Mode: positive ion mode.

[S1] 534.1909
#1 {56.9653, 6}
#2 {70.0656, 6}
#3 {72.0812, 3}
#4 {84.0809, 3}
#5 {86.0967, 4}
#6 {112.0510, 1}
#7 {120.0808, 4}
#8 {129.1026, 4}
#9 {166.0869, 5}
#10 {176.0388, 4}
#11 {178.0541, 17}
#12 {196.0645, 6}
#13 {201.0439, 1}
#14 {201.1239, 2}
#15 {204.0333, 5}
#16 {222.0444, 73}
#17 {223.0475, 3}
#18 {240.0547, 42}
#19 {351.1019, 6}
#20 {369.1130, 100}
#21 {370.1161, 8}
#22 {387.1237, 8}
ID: By mass alone: 70.0656 C4H8N+. Tentative formulas, best first: C25H32N3O8S+, score 0.18. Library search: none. RT 0.5 min.

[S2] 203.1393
#1 {55.0548, 4}
#2 {60.0813, 30} "C3H10N+"
#3 {70.0656, 6} "C4H8N+"
#4 {72.0812, 100} "C4H10N+"
#5 {84.0810, 4}
#6 {85.0286, 36} "C4H5O2+"
#7 {86.0966, 92} "C5H12N+"
#8 {88.0395, 8} "C3H6NO2+"
#9 {98.0602, 20} "C5H8NO+"
#10 {104.0707, 9} "C4H10NO2+"
#11 {112.1122, 16} "C7H14N+"
#12 {116.0343, 4} "C4H6NO3+"
#13 {116.0708, 8} "C5H10NO2+"
#14 {124.0760, 4}
#15 {129.1388, 20} "C7H17N2+"
#16 {132.1021, 80} "C6H14NO2+"
#17 {144.0658, 12} "C6H10NO3+"
#18 {145.0498, 6}
#19 {156.1385, 5}
#20 {157.1337, 23} "C8H17N2O+"
#21 {158.1178, 6} "C8H16NO2+"
#22 {203.1387, 60} "precursor"
ID: Tentatively Ala-Leu, CC(C)CC(NC(=O)C(C)N)C(=O)O or a related isomer (C9H18N2O3, [M+H]+). Likely class: Carboxylic acids and derivatives. (p = 0.60). RT 0.5 min.
Ranked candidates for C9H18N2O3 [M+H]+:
60% Ala-Leu, CC(C)CC(NC(=O)C(C)N)C(=O)O
5% Ala-Ile, CCC(C)C(NC(=O)C(C)N)C(=O)O
35% other

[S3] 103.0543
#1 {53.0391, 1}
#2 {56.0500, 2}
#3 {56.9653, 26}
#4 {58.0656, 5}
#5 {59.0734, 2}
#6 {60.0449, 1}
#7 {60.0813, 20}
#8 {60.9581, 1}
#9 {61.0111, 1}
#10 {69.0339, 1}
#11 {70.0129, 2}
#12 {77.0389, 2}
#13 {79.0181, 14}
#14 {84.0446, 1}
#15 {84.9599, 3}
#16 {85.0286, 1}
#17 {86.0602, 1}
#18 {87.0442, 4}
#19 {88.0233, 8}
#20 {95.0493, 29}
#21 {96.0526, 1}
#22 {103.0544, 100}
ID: The ion is C8H7+. Possibly formed in the source. RT 0.5 min.

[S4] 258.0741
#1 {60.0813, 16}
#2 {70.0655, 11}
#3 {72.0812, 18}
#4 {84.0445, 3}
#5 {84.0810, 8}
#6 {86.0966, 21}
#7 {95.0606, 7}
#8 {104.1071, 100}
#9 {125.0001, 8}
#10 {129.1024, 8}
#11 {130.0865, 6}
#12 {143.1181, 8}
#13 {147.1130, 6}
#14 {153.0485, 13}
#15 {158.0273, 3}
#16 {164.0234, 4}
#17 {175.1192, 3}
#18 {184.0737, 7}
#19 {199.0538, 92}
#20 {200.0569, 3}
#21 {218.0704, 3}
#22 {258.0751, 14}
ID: Tentative composition C12H13NNaO4+. This ion alone may not settle the call. Some main peaks are unassigned, so the spectrum may be mixed. RT 0.5 min.

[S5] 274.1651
#1 {60.0813, 20} "C3H10N+"
#2 {70.0656, 16} "C4H8N+"
#3 {71.0495, 100} "C4H7O+"
#4 {72.0812, 13} "C4H10N+"
#5 {84.0446, 8} "C4H6NO+"
#6 {84.0810, 20} "C5H10N+"
#7 {85.0286, 35} "C4H5O2+"
#8 {86.0966, 47} "C5H12N+"
#9 {98.0966, 30} "C6H12N+"
#10 {102.0550, 6} "C4H8NO2+"
#11 {113.0598, 8} "C6H9O2+"
#12 {120.0809, 23} "C8H10N+"
#13 {129.1023, 13}
#14 {131.0705, 20} "C6H11O3+"
#15 {132.0117, 16}
#16 {144.1022, 67} "C7H14NO2+"
#17 {157.1339, 19}
#18 {185.1286, 8}
#19 {214.1077, 54} "C10H16NO4+"
#20 {215.0909, 15} "C10H15O5+"
#21 {215.1106, 15}
#22 {274.1637, 94} "precursor"
ID: Likely the lipid CAR 6:1;O (C13H23NO5, [M+H]+). (p = 0.82). RT 0.5 min.

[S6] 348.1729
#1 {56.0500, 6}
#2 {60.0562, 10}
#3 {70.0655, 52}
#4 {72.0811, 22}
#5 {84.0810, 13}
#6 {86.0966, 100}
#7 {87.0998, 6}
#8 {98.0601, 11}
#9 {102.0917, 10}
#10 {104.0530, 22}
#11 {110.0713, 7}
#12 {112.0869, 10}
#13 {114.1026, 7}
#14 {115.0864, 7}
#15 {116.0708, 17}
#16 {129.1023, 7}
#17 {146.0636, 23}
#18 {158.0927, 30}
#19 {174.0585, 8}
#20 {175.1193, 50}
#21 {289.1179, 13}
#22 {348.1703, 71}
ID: By mass alone: 158.0927 C6H12N3O2+, 129.1023 C6H13N2O+, 116.0708 C5H10NO2+, 115.0864 C5H11N2O+, 114.1026 C5H12N3+, 112.0869 C5H10N3+, 110.0713 C5H8N3+, 102.0917 C5H12NO+, 98.0601 C5H8NO+, 86.0966 C5H12N+, 84.0810 C5H10N+, 72.0811 C4H10N+, 70.0655 C4H8N+, 56.0500 C3H6N+. Commonly read as 86.0966 (leucine or isoleucine immonium), 70.0655 (proline immonium), though other structures fit. No formula scored well. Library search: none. RT 0.6 min.

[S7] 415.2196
#1 {60.0812, 11} "C3H10N+"
#2 {70.0655, 100} "C4H8N+"
#3 {72.0811, 34} "C4H10N+"
#4 {84.0446, 14} "C4H6NO+"
#5 {84.0810, 22} "C5H10N+"
#6 {86.0966, 22} "C5H12N+"
#7 {90.0552, 9} "C3H8NO2+"
#8 {102.0918, 10} "C5H12NO+"
#9 {110.0715, 7} "C5H8N3+"
#10 {116.0710, 22} "C5H10NO2+"
#11 {126.0916, 11} "C7H12NO+"
#12 {129.1024, 22} "C6H13N2O+"
#13 {130.0864, 7} "C6H12NO2+"
#14 {136.0760, 8} "C8H10NO+"
#15 {179.0705, 9} "C10H11O3+"
#16 {189.1236, 6} "C8H17N2O3+"
#17 {196.0972, 9} "C10H14NO3+"
#18 {199.1082, 26} "C9H15N2O3+"
#19 {220.1187, 14} "C9H18NO5+"
#20 {227.1035, 26} "C10H15N2O4+"
#21 {228.1346, 7} "C10H18N3O3+"
#22 {415.2174, 25} "precursor"
ID: Tentative composition C18H31N4O7+. (p = 0.77). RT 0.6 min.

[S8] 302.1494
#1 {60.0813, 9} "C3H10N+"
#2 {70.0655, 8} "C4H8N+"
#3 {72.0812, 8} "C4H10N+"
#4 {84.0810, 5} "C5H10N+"
#5 {85.0286, 2}
#6 {86.0966, 6} "C5H12N+"
#7 {98.0603, 6} "C5H8NO+"
#8 {102.0915, 7} "C5H12NO+"
#9 {116.0708, 2}
#10 {120.0809, 2}
#11 {129.1025, 4}
#12 {148.0758, 5} "C9H10NO+"
#13 {153.1025, 8} "C8H13N2O+"
#14 {176.0710, 5} "C10H10NO2+"
#15 {180.0812, 4}
#16 {197.1286, 3}
#17 {199.1079, 8} "C9H15N2O3+"
#18 {199.1238, 2}
#19 {226.0866, 2}
#20 {243.1131, 100} "C14H15N2O2+"
#21 {244.1165, 7}
#22 {302.1503, 25} "precursor"
ID: Ion C16H20N3O3+, likely [M+H]+ of C16H19N3O3; structure open. (p = 0.72). RT 0.6 min.

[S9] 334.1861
#1 {60.0449, 7} "C2H6NO+"
#2 {60.0813, 24} "C3H10N+"
#3 {70.0655, 32} "C4H8N+"
#4 {72.0811, 16} "C4H10N+"
#5 {84.0446, 10} "C4H6NO+"
#6 {84.0810, 23} "C5H10N+"
#7 {85.0286, 75} "C4H5O2+"
#8 {86.0967, 26} "C5H12N+"
#9 {109.0652, 9} "C7H9O+"
#10 {110.0714, 9}
#11 {113.0597, 8} "C6H9O2+"
#12 {114.0666, 10}
#13 {116.0708, 14} "C5H10NO2+"
#14 {129.1024, 14}
#15 {137.0600, 48} "C8H9O2+"
#16 {145.0500, 8} "C6H9O4+"
#17 {155.0704, 9} "C8H11O3+"
#18 {173.0808, 13} "C8H13O4+"
#19 {202.0698, 20}
#20 {220.1193, 7} "C9H18NO5+"
#21 {257.1018, 12} "C12H17O6+"
#22 {334.1858, 100} "precursor"
ID: Likely the lipid CAR 8:1;O3 (C15H27NO7, [M+H]+). (p = 0.82). RT 0.6 min.

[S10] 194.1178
#1 {58.0656, 15} "C3H8N+"
#2 {70.0654, 1}
#3 {84.0810, 1}
#4 {89.0599, 3}
#5 {107.0492, 2} "C7H7O+"
#6 {125.0712, 3}
#7 {130.0317, 1}
#8 {134.0713, 5}
#9 {135.0442, 54} "C8H7O2+"
#10 {136.0476, 2}
#11 {141.9701, 1}
#12 {142.9782, 1}
#13 {146.0273, 1}
#14 {149.0121, 2}
#15 {158.0275, 3}
#16 {158.0811, 2}
#17 {170.9142, 5}
#18 {170.9734, 3}
#19 {176.0918, 2}
#20 {188.9249, 18}
#21 {194.1178, 100} "precursor"
ID: [M]+ of C11H16NO2; best candidate, uncertain: (4-carboxyphenyl)methyl-trimethylazanium, C[N+](C)(C)Cc1ccc(C(=O)O)cc1. (p = 0.65). RT 0.6 min.
Ranked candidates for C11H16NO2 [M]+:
65% (4-carboxyphenyl)methyl-trimethylazanium, C[N+](C)(C)Cc1ccc(C(=O)O)cc1
3% (3-carboxyphenyl)methyl-trimethylazanium, C[N+](C)(C)Cc1cccc(C(=O)O)c1
32% other

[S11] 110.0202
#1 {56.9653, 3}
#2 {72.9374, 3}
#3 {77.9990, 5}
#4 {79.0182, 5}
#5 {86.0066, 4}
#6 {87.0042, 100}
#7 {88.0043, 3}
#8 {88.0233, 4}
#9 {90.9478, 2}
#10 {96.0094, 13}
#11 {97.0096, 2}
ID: Reads as magnesium adduct ion (MgC2H4N3O+). (p = 0.92). RT 0.6 min.

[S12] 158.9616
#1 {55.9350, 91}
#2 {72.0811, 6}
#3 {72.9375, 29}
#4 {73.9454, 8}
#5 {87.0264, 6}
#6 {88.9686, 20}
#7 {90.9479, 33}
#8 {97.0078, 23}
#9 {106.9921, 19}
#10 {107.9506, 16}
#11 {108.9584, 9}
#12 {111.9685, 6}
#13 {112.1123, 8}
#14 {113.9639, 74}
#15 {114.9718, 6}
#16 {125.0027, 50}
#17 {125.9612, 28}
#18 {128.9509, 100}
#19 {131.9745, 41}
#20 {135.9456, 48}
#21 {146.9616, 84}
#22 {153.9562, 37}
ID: Likely inorganic or metal-containing ion. (p = 0.80). RT 0.6 min.

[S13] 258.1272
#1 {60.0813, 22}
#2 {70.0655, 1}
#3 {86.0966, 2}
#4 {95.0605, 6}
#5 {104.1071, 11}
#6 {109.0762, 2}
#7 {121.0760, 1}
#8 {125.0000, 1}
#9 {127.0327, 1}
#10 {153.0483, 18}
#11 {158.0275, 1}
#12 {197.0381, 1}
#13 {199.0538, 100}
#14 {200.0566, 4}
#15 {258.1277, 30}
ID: Mass differences fit C3H9N to 199.0538. Tentative formulas, best first: C11H20N3O2S+, score 0.73; C19H16N+, score 0.27. Top candidate: [M+H]+ of C11H19N3O2S. Under C11H20N3O2S+: assigned ions: 199.0538 C8H11N2O2S+, 153.0483 C7H9N2S+, 104.1071 C5H14NO+, 95.0605 C5H7N2+, 60.0813 C3H10N+. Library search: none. RT 0.6 min.

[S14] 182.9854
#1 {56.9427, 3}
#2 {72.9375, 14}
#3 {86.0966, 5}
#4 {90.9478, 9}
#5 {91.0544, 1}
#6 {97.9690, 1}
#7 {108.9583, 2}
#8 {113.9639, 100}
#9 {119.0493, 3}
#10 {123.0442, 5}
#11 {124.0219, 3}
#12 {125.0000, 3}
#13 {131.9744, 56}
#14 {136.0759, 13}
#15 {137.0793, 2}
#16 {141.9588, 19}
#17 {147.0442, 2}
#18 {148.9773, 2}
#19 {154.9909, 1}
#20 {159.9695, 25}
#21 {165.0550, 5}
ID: Likely inorganic or metal-containing ion. (p = 0.80). RT 0.6 min.

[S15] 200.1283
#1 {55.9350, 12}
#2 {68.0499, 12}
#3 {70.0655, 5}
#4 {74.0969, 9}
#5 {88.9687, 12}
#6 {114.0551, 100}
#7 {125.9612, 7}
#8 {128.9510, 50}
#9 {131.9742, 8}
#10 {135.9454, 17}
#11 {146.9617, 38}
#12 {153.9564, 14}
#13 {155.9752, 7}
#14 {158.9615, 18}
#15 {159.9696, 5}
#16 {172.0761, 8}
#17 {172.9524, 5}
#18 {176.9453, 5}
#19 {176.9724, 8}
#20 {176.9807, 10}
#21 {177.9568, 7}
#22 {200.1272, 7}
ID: Tentative composition C10H18NO3+. Possibly formed in the source. Some main peaks are unassigned, so the spectrum may be mixed. RT 0.6 min.

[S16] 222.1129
#1 {70.0655, 8} "C4H8N+"
#2 {72.0811, 3}
#3 {84.0445, 2}
#4 {84.0811, 3}
#5 {86.0967, 5} "C5H12N+"
#6 {91.0544, 2}
#7 {102.0915, 2}
#8 {117.0703, 4}
#9 {119.0492, 3}
#10 {119.0732, 6}
#11 {120.0811, 2}
#12 {126.0551, 3}
#13 {129.1022, 4}
#14 {138.0549, 2}
#15 {145.0648, 2}
#16 {158.0967, 21} "C11H12N+"
#17 {175.1194, 2}
#18 {176.1073, 100} "C11H14NO+"
#19 {177.1111, 4}
#20 {178.1227, 3}
#21 {199.9933, 2}
#22 {222.1134, 11} "precursor"
ID: [M+H]+ of C12H15NO3; best candidate, uncertain: 2-(2-oxopropylamino)-3-phenylpropanoic acid, CC(=O)CNC(Cc1ccccc1)C(=O)O. (p = 0.53). RT 0.7 min.
Ranked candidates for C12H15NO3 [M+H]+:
53% 2-(2-oxopropylamino)-3-phenylpropanoic acid, CC(=O)CNC(Cc1ccccc1)C(=O)O
47% other

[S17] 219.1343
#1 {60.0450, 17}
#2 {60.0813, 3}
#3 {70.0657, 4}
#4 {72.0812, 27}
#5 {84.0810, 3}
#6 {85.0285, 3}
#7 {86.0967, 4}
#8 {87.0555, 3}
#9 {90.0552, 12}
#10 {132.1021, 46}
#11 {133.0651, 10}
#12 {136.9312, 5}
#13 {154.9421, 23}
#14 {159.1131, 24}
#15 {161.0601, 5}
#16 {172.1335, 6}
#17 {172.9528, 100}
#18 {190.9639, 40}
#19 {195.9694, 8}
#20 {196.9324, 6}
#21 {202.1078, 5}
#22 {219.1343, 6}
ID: Ion C9H19N2O4+, likely [M+H]+ of C9H18N2O4; structure open. Some main peaks are unassigned, so the spectrum may be mixed. RT 0.7 min.

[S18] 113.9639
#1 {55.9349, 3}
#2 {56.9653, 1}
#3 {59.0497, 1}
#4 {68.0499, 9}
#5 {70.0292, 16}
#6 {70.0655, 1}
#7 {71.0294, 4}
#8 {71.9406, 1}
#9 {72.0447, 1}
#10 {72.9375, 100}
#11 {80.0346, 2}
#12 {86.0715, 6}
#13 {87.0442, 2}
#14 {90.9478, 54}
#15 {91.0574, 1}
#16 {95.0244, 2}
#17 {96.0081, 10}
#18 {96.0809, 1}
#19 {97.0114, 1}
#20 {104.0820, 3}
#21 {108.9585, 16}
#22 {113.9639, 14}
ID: Reads as iron adduct ion (FeC2H4NO+). (p = 0.97). RT 0.7 min.

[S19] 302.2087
#1 {60.0813, 39} "C3H10N+"
#2 {70.0656, 17} "C4H8N+"
#3 {72.0812, 21} "C4H10N+"
#4 {81.0703, 4} "C6H9+"
#5 {84.0809, 9} "C5H10N+"
#6 {86.0966, 14} "C5H12N+"
#7 {98.0602, 34} "C5H8NO+"
#8 {102.0915, 55} "C5H12NO+"
#9 {112.0762, 5} "C6H10NO+"
#10 {116.0707, 6} "C5H10NO2+"
#11 {118.0864, 8} "C5H12NO2+"
#12 {120.0812, 5} "C8H10N+"
#13 {123.1169, 16} "C9H15+"
#14 {129.1023, 7} "C6H13N2O+"
#15 {153.1026, 34} "C8H13N2O+"
#16 {183.1130, 6} "C9H15N2O2+"
#17 {197.1289, 16} "C10H17N2O2+"
#18 {199.1081, 30} "C9H15N2O3+"
#19 {225.1247, 5} "C11H17N2O3+"
#20 {243.1135, 21}
#21 {243.1356, 26}
#22 {302.2072, 100} "precursor"
ID: Tentative composition C14H28N3O4+. A better scan would help confirm this. (p = 0.63). RT 0.7 min.

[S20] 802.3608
#1 {69.0701, 5} "C5H9+"
#2 {70.0655, 31} "C4H8N+"
#3 {74.0603, 4} "C3H8NO+"
#4 {84.0447, 11} "C4H6NO+"
#5 {86.0967, 100} "C5H12N+"
#6 {101.0713, 7} "C4H9N2O+"
#7 {183.1494, 13} "C10H19N2O+"
#8 {185.0923, 25} "C8H13N2O3+"
#9 {196.0600, 6} "C9H10NO4+"
#10 {213.0866, 26} "C9H13N2O4+"
#11 {225.0988, 3}
#12 {243.1094, 11}
#13 {297.2935, 4}
#14 {308.1614, 6}
#15 {326.1711, 15} "C15H24N3O5+"
#16 {442.1599, 4}
#17 {454.2287, 5}
#18 {459.1824, 4}
#19 {621.1042, 4}
#20 {677.5333, 3}
#21 {719.2852, 3}
#22 {723.9541, 3}
ID: Ion C32H52N9O15+, likely [M+H]+ of C32H51N9O15; structure open. (p = 0.74). RT 0.7 min.
Ranked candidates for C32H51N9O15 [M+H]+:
17% CCC(C)C(NC(=O)C1CCCN1C(=O)C(N)CC(=O)O)C(=O)NC(CCC(N)=O)C(=O)NC(CC(N)=O)C(=O)NC(C(=O)NC(CC(=O)O)C(=O)O)C(C)O (in silico)
83% other

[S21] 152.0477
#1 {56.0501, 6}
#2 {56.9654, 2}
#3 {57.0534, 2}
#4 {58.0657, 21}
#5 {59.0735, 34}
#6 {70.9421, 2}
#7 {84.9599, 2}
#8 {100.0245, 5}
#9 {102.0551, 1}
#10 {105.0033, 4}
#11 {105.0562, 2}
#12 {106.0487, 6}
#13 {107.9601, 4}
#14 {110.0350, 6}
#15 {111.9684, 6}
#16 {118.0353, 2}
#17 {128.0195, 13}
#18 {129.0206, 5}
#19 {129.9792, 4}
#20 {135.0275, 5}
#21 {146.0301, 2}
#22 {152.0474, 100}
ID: By mass alone: 58.0657 C3H8N+, 56.0501 C3H6N+. No formula scored well. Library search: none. RT 0.7 min.

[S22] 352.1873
#1 {60.0813, 46} "C3H10N+"
#2 {70.0656, 43} "C4H8N+"
#3 {72.0811, 15} "C4H10N+"
#4 {74.0604, 5} "C3H8NO+"
#5 {84.0446, 29} "C4H6NO+"
#6 {84.0812, 14} "C5H10N+"
#7 {86.0967, 27} "C5H12N+"
#8 {102.0548, 11} "C4H8NO2+"
#9 {110.0714, 4} "C5H8N3+"
#10 {111.0554, 19} "C5H7N2O+"
#11 {120.0806, 4} "C8H10N+"
#12 {129.1022, 12} "C6H13N2O+"
#13 {136.0761, 19} "C8H10NO+"
#14 {140.0704, 4} "C7H10NO2+"
#15 {165.0551, 10} "C9H9O3+"
#16 {182.0815, 26} "C9H12NO3+"
#17 {184.1081, 4} "C8H14N3O2+"
#18 {217.0978, 25} "C12H13N2O2+"
#19 {247.1076, 9} "C13H15N2O3+"
#20 {263.1035, 15} "C13H15N2O4+"
#21 {293.1136, 27} "C14H17N2O5+"
#22 {352.1872, 100} "precursor"
ID: Tentative composition C17H26N3O5+. (p = 0.90). RT 0.7 min.
